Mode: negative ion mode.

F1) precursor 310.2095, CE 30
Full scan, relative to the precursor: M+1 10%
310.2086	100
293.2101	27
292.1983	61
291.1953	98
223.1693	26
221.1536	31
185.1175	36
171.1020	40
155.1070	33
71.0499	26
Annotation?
Ion C18H29O4-, likely [M-H]- of C18H30O4; structure open. The selected precursor is its M+1 isotope peak. Estimated probability 0.92. It comes off at 4.5 min.

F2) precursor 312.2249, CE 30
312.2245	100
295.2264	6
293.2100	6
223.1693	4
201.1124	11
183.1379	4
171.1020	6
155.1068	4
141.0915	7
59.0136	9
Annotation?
Ion formula probably C18H31O4-. The selected precursor is its M+1 isotope peak. Estimated probability 0.87. It comes off at 4.5 min.

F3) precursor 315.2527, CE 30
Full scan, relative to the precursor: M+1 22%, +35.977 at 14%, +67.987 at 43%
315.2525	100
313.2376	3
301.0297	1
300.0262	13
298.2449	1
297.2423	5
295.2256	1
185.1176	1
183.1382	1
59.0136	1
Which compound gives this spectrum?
Ion formula C18H35O4-; adduct and structure open. It comes off at 4.5 min.

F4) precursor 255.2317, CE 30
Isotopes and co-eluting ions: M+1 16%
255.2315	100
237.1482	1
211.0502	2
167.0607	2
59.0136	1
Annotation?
Ion C16H31O2-, likely [M-H]- of C16H32O2; structure open. It comes off at 4.5 min.

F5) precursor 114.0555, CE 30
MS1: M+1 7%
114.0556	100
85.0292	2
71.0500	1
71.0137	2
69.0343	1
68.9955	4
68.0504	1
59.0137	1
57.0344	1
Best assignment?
Ion formula C5H8NO2-; adduct and structure open. Likely class: Carboxylic acids and derivatives. Estimated probability 1.00. It comes off at 4.5 min.
Peak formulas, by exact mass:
- 57.0344 = C3H5O- loss of C2H3NO
- 59.0137 = C2H3O2- loss of C3H5N
- 68.0504 = C4H6N- loss of CH2O2
- 69.0343 = C4H5O- loss of CH3NO
- 71.0137 = C3H3O2- loss of C2H5N
- 71.0500 = C4H7O- loss of HNCO
- 85.0292 = C4H5O2- loss of CH3N
- 114.0556 = C5H8NO2- (precursor)

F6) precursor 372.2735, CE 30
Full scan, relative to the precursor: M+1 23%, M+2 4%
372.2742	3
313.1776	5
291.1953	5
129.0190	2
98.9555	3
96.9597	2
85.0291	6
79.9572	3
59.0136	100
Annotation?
Ion formula probably C20H38NO5-. Estimated probability 0.73. It comes off at 4.5 min.
Peak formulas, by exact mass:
- 59.0136 = C2H3O2-
- 85.0291 = C4H5O2-
- 291.1953 = C18H27O3- loss of C2H11NO2
- 372.2742 = C20H38NO5- (precursor)

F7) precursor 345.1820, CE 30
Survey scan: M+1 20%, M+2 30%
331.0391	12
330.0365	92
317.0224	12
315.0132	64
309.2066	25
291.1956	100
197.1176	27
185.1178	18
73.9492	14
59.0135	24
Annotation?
Ion formula C18H30ClO4-; adduct and structure open. Another ion of the same compound would help confirm this. It comes off at 4.5 min.

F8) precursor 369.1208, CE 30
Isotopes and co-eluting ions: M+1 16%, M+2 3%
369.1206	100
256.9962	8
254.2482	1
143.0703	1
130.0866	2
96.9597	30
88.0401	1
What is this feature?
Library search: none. Formula candidates: C14H25O9S-, score 0.60. Assuming C14H25O9S-: main product ions: 256.9962 C6H9O9S-, 96.9597 HO4S-. It comes off at 4.5 min.

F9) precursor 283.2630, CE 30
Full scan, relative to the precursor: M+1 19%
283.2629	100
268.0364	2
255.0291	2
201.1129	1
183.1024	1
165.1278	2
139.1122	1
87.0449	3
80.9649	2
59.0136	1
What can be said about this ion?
Ion C18H35O2-, likely [M-H]- of C18H36O2; structure open. It comes off at 4.5 min.

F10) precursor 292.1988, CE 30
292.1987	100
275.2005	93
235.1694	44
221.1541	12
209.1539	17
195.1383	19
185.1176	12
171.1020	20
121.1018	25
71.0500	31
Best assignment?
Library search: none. No confident formula. Low-mass fragments fit 121.1018 C9H13-, 71.0500 C4H7O-. It comes off at 4.5 min.

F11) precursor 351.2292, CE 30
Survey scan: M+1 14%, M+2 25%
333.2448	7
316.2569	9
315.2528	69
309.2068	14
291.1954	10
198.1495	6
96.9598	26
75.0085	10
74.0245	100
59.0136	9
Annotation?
Ion formula C18H36ClO4-; adduct and structure open. Another ion of the same compound would help confirm this. Some main peaks are unassigned, so the spectrum may be mixed. It comes off at 4.6 min.

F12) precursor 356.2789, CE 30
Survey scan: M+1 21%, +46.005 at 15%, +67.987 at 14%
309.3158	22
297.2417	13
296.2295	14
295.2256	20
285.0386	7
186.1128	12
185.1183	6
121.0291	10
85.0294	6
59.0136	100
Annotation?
Ion formula probably C20H38NO4-. Estimated probability 0.58. It comes off at 4.6 min.
Peak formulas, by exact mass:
- 59.0136 = C2H3O2-
- 85.0294 = C4H5O2-
- 121.0291 = C7H5O2-
- 185.1183 = C10H17O3-
- 186.1128 = C9H16NO3-
- 297.2417 = C18H33O3- loss of C2H5NO

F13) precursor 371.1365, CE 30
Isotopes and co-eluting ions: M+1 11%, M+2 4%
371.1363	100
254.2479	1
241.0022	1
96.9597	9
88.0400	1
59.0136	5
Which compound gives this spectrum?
Ion formula probably C14H27O9S-. Estimated probability 0.77. It comes off at 4.6 min.
Peak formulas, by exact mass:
- 59.0136 = C2H3O2-
- 96.9597 = HO4S-
- 241.0022 = C6H9O8S-
- 371.1363 = C14H27O9S- (precursor)
Possible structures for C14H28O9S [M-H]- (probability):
- 0.37 CCCC(CCC)COC1OC(CO)C(O)C(OS(=O)(=O)O)C1O
- 0.09 CCCC(CCC)COC1OC(COS(=O)(=O)O)C(O)C(O)C1O
- 0.05 CCCCCCCCOC1OC(COS(=O)(=O)O)C(O)C(O)C1O
- 0.04 CCCCCCCCC1(OS(=O)(=O)O)OC(CO)C(O)C(O)C1O
- 0.45 not listed

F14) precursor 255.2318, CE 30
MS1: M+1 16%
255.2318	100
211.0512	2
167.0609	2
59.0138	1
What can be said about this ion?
Ion C16H31O2-, likely [M-H]- of C16H32O2; structure open. It comes off at 4.6 min.

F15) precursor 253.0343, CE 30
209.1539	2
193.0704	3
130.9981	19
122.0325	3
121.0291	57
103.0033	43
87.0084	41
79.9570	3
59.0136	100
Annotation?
Tentatively Benzoyl meso-tartaric acid, O=C(OC(C(=O)O)C(O)C(=O)O)c1ccccc1 (C11H10O7, [M-H]-). Estimated probability 0.67. The spectrum may be mixed. It comes off at 4.6 min.
Peak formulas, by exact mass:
- 59.0136 = C2H3O2-
- 87.0084 = C3H3O3-
- 103.0033 = C3H3O4-
- 121.0291 = C7H5O2-
- 130.9981 = C4H3O5-
Possible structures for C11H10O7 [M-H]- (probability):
- 0.67 Benzoyl meso-tartaric acid, O=C(OC(C(=O)O)C(O)C(=O)O)c1ccccc1
- 0.08 4-benzoyloxy-2,3-dihydroxy-4-oxobutanoic acid, O=C(OC(=O)C(O)C(O)C(=O)O)c1ccccc1
- 0.25 not listed

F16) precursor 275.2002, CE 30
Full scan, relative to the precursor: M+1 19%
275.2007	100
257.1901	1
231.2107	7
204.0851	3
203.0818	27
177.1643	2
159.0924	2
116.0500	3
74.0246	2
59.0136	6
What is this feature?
Ion formula C18H27O2-; adduct and structure open. It comes off at 4.6 min.

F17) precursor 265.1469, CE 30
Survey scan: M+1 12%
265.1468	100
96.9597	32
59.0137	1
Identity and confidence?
[M-H]- of C12H26O4S; probably Dodecyl sulfate, CCCCCCCCCCCCOS(=O)(=O)O or a near isomer. Likely class: Organic sulfuric acids and derivatives. Estimated probability 0.80. It comes off at 4.6 min.
Peak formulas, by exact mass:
- 96.9597 = HO4S-
- 265.1468 = C12H25O4S- (precursor)
Possible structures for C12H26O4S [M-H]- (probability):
- 0.80 Dodecyl sulfate, CCCCCCCCCCCCOS(=O)(=O)O
- 0.20 not listed

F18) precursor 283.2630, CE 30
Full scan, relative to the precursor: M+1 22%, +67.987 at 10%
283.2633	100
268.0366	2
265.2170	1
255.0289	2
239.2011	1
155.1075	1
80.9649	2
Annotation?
Ion formula C18H35O2-; adduct and structure open. It comes off at 4.6 min.

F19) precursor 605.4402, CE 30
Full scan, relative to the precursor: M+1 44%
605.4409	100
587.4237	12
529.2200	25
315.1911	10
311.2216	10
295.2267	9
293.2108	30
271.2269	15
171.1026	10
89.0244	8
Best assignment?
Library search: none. No confident formula. Low-mass fragments fit 89.0244 C3H5O3-. It comes off at 4.6 min.

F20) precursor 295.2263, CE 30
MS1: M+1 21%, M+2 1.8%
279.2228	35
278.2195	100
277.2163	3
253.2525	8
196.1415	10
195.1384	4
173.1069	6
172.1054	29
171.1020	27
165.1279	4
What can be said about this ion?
Ion formula C18H31O3-; adduct and structure open. Some main peaks are unassigned, so the spectrum may be mixed. It comes off at 4.7 min.

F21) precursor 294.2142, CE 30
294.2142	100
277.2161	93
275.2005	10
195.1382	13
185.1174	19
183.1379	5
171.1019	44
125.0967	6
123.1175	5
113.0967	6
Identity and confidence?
Ion formula C18H29O3-; adduct and structure open. The selected precursor is its M+1 isotope peak. It comes off at 4.7 min.

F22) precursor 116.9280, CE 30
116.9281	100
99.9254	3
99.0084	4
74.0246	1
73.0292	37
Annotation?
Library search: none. No confident formula. It comes off at 4.7 min.

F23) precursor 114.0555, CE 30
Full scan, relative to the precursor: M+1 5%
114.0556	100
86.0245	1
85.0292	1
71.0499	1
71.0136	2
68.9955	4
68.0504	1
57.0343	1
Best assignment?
Ion formula C5H8NO2-; adduct and structure open. Estimated probability 1.00. It comes off at 4.7 min.
Peak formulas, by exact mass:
- 57.0343 = C3H5O- loss of C2H3NO
- 68.0504 = C4H6N- loss of CH2O2
- 71.0136 = C3H3O2- loss of C2H5N
- 71.0499 = C4H7O- loss of HNCO
- 85.0292 = C4H5O2- loss of CH3N
- 86.0245 = C3H4NO2- loss of C2H4
- 114.0556 = C5H8NO2- (precursor)

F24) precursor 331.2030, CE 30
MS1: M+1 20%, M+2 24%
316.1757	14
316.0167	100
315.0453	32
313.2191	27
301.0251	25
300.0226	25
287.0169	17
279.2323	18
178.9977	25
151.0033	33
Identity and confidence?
Ion formula C18H32ClO3-; adduct and structure open. Another ion of the same compound would help confirm this. Some main peaks are unassigned, so the spectrum may be mixed. It comes off at 4.7 min.

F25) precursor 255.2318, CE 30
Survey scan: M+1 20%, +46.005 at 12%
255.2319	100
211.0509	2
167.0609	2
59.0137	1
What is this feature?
Ion C16H31O2-, likely [M-H]- of C16H32O2; structure open. It comes off at 4.7 min.

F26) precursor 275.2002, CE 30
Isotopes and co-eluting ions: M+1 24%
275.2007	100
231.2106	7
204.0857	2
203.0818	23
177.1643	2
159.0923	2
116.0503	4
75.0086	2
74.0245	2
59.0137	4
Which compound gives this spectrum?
Ion formula C18H27O2-; adduct and structure open. It comes off at 4.7 min.

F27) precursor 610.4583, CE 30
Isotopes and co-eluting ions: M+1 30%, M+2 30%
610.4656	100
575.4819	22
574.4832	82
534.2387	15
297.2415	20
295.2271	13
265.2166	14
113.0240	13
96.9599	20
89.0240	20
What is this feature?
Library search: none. Formula candidates: C36H65ClNO4-, score 0.34. Neutral losses: HCl to 574.4832. Low-mass fragments fit 113.0240 C5H5O3-, 89.0240 C3H5O3-. It comes off at 4.7 min.

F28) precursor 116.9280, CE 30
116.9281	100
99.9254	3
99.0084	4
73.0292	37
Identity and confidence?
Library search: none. No confident formula. The spectrum may be mixed. It comes off at 4.8 min.

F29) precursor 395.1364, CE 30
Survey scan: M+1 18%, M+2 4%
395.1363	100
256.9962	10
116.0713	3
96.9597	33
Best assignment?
Ion C16H27O9S-, likely [M-H]- of C16H28O9S; structure open. Estimated probability 0.85. It comes off at 4.8 min.
Peak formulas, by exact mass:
- 96.9597 = HO4S-
- 256.9962 = C6H9O9S-
- 395.1363 = C16H27O9S- (precursor)
Possible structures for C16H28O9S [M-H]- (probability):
- 0.08 C=CC(C)(CCC=C(C)C)OC1OC(COS(=O)(=O)O)C(O)C(O)C1O (in silico)
- 0.07 CC(C)=CCCC(C)=CCOC1OC(COS(=O)(=O)O)C(O)C(O)C1O (in silico)
- 0.85 not listed

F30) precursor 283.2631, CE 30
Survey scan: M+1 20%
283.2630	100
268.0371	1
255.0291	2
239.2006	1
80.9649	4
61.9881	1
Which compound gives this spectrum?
Ion formula probably C18H35O2-. May be an in-source fragment. It comes off at 4.9 min.

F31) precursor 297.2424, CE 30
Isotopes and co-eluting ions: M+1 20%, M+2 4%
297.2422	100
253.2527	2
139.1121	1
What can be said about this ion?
Ion formula C18H33O3-; adduct and structure open. A better scan would help confirm this. Estimated probability 0.98. It comes off at 4.9 min.
Peak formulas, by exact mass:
- 139.1121 = C9H15O-
- 253.2527 = C17H33O- loss of CO2
- 297.2422 = C18H33O3- (precursor)

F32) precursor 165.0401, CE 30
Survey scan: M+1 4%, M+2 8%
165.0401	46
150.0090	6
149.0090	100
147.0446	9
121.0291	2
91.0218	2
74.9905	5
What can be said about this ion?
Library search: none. Formula candidates: C6H13OS2-, score 0.62. Top candidate: [M-H]- of C6H14OS2. Assuming C6H13OS2-: peaks explained: 149.0090 C5H9OS2-, 74.9905 C2H3OS-. It comes off at 4.9 min.

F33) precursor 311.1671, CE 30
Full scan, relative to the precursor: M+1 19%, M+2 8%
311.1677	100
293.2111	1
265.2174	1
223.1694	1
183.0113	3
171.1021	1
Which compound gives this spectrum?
Ion C17H27O3S-, likely [M-H]- of C17H28O3S; structure open. A better scan would help confirm this. Estimated probability 0.73. It comes off at 4.9 min.
Peak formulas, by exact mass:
- 171.1021 = C9H15O3-
- 183.0113 = C8H7O3S-
- 223.1694 = C14H23O2- loss of C3H4OS
- 311.1677 = C17H27O3S- (precursor)
Possible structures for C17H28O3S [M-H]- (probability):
- 0.20 4-undecylbenzenesulfonic acid, CCCCCCCCCCCc1ccc(S(=O)(=O)O)cc1
- 0.04 4-undecan-3-ylbenzenesulfonic acid, CCCCCCCCC(CC)c1ccc(S(=O)(=O)O)cc1
- 0.03 C11-LAS, CCCCCCC(CCCC)c1ccc(S(=O)(=O)O)cc1
- 0.73 not listed

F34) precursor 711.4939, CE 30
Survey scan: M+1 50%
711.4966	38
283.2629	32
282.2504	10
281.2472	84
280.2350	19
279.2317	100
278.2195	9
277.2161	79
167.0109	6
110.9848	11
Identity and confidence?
Ion C40H72O8P-, likely [M-H]- of C40H73O8P; structure open. Likely class: Glycerophospholipids. Estimated probability 1.00. It comes off at 4.9 min.
Peak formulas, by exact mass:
- 110.9848 = CH4O4P-
- 167.0109 = C4H8O5P-
- 277.2161 = C18H29O2-
- 279.2317 = C18H31O2-
- 281.2472 = C18H33O2-
- 283.2629 = C18H35O2-
- 711.4966 = C40H72O8P- (precursor)
Possible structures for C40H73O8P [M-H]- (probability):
- 0.30 CCC=CCC=CCC=CCCCCCCCC(=O)OC(COC(=O)CCCCCCCCCCCCCCCCC)COP(=O)(O)OC
- 0.70 not listed

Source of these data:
Species: Medicago sativa (alfalfa silage)
MS platform: Thermo Orbitrap Exploris 120
Material: alfalfa silage
Method: negative mode
Treatment: no inoculation (water spray control)
This injection: sample source: CK Silage; factor: No inoculation
Title: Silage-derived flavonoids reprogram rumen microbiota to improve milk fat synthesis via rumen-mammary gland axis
